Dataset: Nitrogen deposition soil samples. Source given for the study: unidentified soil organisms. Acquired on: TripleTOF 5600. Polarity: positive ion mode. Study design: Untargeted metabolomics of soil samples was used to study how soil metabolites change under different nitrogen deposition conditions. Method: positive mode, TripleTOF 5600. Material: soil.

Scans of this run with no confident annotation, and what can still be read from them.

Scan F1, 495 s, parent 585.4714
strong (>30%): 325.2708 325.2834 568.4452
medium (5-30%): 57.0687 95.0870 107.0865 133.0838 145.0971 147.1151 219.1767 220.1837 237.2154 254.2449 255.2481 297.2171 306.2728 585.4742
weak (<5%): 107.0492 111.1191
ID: Mass differences fit NH3 to 568.4452. Small ions: 107.0865 C8H11+, 95.0870 C7H11+, 57.0687 C4H9+. No formula scored well. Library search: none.

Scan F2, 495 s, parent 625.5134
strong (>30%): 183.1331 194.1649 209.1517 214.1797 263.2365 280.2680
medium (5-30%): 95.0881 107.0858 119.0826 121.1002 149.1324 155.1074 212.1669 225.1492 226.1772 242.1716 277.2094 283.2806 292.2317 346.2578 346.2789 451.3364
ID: Small ions: 107.0858 C8H11+. No formula scored well. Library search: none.

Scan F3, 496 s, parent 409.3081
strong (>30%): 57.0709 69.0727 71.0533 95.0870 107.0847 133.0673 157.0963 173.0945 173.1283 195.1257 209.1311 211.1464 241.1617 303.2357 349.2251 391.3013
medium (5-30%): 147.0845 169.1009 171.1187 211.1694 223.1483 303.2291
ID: Small ions: 95.0870 C7H11+, 57.0709 C4H9+. No formula scored well. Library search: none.

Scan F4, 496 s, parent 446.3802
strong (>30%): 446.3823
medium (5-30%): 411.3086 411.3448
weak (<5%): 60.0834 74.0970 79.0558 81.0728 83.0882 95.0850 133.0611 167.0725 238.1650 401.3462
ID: Mass differences fit H2O + NH3 to 411.3448. Small ions: 74.0970 C4H12N+. No formula scored well. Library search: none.

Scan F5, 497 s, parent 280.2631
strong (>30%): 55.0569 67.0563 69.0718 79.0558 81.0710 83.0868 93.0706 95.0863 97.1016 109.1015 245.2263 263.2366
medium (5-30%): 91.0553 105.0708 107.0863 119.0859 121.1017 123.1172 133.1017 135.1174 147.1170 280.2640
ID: Mass differences fit NH3 to 263.2366, H2O + NH3 to 245.2263. The ion is C18H34NO+. Likely class: Fatty Acyls. Confidence 1.00.

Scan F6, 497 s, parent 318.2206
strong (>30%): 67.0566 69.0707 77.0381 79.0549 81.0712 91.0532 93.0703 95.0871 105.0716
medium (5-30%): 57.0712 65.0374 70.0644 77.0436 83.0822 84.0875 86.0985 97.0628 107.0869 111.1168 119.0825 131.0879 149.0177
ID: A weak lead: FA 18:2 amide, C18H33NO, [M+K]+. This ion alone may not settle the call. Confidence 0.54.

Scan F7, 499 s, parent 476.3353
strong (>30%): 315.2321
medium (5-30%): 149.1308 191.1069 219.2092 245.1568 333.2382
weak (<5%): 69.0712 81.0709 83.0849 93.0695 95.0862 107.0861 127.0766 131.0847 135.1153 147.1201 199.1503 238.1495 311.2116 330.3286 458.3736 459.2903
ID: Tentatively Chaxine B, CC(C)C(C)C=CC(C)C1CCC2C(=CC(=O)OC3(C)CCC(O)CC3=O)C(=O)CCC21C or a related isomer (C28H42O5, [M+NH4]+). Confidence 0.51.
Candidates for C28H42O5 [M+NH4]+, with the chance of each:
Chaxine B, CC(C)C(C)C=CC(C)C1CCC2C(=CC(=O)OC3(C)CCC(O)CC3=O)C(=O)CCC21C: 41%
CC(C)C(C)C=CC(C)C1CCC2C(=CC(=O)OC3CCC(C)(O)C(=O)C3)C(=O)CCC21C: 6%
other: 53%

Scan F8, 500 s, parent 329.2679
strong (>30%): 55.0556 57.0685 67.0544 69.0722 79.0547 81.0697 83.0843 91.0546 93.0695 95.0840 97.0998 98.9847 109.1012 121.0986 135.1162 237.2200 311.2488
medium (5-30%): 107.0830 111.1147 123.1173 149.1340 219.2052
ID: C19H37O4+; most likely C19H36O4 as [M+H]+. No structure assigned. Confidence 0.87.

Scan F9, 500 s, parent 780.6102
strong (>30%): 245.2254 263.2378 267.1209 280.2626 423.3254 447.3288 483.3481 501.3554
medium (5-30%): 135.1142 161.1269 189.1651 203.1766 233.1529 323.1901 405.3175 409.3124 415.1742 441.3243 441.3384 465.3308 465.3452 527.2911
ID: No formula scored well. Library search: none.

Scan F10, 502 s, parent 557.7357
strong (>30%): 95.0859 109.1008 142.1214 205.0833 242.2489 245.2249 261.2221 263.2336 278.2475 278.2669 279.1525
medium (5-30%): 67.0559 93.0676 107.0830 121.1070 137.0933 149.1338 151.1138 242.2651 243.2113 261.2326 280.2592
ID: Small ions: 149.1338 C11H17+, 95.0859 C7H11+. No formula scored well. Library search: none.

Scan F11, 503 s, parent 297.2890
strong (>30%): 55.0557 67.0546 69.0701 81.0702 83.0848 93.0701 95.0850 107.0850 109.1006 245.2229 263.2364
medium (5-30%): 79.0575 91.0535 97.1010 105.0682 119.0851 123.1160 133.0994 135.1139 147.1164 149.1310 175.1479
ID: Ion formula probably C18H37N2O+. This ion alone may not settle the call. Confidence 0.88.

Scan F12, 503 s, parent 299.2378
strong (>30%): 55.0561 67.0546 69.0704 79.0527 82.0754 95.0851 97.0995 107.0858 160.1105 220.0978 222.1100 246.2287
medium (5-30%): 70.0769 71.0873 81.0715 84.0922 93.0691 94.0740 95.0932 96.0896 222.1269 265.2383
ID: Small ions: 107.0858 C8H11+, 69.0704 C5H9+, 67.0546 C5H7+. No formula scored well. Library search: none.

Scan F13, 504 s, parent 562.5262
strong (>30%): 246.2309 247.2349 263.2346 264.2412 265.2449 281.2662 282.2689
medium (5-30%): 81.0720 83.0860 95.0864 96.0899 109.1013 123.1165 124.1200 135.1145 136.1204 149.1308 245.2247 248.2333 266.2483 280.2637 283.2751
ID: Small ions: 109.1013 C8H13+, 95.0864 C7H11+, 83.0860 C6H11+. No formula scored well. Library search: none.

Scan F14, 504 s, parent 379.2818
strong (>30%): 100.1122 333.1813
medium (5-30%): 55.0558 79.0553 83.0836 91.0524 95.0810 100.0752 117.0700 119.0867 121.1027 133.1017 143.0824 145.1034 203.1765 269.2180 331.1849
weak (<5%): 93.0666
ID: Small ions: 133.1017 C10H13+, 121.1027 C9H13+, 119.0867 C9H11+, 117.0700 C9H9+, 100.1122 C6H14N+, 79.0553 C6H7+. No formula scored well. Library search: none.

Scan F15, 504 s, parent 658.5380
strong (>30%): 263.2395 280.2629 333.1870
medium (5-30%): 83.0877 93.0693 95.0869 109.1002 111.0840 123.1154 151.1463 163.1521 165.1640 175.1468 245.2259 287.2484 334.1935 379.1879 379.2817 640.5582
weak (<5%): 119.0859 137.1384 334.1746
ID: Small ions: 165.1640 C12H21+, 95.0869 C7H11+. Formula candidates: C41H72NO5+ (score 0.39, explains 74%); C36H72N3O7+ (score 0.14, explains 74%). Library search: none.

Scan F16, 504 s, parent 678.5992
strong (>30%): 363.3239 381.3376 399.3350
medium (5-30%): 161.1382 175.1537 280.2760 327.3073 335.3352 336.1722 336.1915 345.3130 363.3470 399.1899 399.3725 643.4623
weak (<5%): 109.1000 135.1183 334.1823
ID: Formula candidates: C42H80NO5+ (score 0.11, explains 73%). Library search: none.

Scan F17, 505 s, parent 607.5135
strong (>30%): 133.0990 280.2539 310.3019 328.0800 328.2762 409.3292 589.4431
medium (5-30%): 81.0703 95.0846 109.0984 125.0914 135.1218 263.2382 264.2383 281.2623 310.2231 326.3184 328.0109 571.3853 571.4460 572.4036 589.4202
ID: Small ions: 81.0703 C6H9+. No formula scored well. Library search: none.

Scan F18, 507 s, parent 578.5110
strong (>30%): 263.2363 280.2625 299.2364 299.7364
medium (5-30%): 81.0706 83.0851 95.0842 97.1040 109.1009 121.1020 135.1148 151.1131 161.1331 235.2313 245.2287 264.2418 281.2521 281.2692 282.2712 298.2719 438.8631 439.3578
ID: Small ions: 161.1331 C12H17+, 151.1131 C10H15O+, 121.1020 C9H13+, 83.0851 C6H11+, 81.0706 C6H9+. No formula scored well. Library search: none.

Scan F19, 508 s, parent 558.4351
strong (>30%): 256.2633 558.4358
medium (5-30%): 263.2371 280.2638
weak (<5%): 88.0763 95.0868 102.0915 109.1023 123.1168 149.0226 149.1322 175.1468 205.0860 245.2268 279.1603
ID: Formula candidates: C31H60NO7+ (score 0.46, explains 97%). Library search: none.

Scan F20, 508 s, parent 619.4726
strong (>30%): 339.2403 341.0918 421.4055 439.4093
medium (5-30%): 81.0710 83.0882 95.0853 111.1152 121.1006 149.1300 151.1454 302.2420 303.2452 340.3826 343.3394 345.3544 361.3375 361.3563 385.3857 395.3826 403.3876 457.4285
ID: Mass differences fit C6H12O6 to 439.4093. Ion formula probably C34H67O9+. A better scan would help confirm this.

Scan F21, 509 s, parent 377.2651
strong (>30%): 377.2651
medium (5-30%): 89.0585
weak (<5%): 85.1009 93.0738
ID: Likely the lipid MG 18:2 (C21H38O4, [M+Na]+). This ion alone may not settle the call. Confidence 0.76.

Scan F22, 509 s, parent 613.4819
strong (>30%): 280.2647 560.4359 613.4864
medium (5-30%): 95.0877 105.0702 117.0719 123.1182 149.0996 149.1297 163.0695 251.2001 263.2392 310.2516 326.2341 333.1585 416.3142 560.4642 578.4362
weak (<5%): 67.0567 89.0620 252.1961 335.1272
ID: Small ions: 123.1182 C9H15+, 105.0702 C8H9+. No formula scored well. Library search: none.
